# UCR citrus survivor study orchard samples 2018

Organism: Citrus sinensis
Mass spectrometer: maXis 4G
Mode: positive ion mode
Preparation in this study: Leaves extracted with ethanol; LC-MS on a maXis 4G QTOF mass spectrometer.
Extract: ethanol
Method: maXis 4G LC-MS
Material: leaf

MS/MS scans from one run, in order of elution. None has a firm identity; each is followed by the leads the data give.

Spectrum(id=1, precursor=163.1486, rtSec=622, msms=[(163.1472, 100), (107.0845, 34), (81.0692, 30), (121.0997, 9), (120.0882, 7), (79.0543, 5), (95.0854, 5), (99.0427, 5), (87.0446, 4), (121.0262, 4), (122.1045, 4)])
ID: Composition C12H19+; not identified further. A better scan would help confirm this.

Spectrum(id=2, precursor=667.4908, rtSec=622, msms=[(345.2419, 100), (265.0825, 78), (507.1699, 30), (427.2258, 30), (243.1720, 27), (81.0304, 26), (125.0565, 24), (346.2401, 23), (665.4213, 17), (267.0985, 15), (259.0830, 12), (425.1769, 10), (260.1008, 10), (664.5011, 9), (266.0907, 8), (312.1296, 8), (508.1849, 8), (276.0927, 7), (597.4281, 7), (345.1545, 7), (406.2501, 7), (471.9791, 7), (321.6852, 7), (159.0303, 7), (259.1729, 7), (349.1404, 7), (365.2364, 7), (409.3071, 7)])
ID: Best ion formula, uncertain: C40H68NaO6+.
Peak assignments: 409.3071 C26H42NaO2+; 345.2419 C22H33O3+; 267.0985 C15H16NaO3+; 243.1720 C15H24NaO+; 125.0565 C5H10NaO2+; 81.0304 C3H6NaO+

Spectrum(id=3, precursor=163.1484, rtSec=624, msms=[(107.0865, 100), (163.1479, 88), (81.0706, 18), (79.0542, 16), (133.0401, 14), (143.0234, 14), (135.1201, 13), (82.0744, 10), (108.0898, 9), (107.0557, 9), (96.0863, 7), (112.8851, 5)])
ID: Composition C12H19+; not identified further. A better scan would help confirm this.
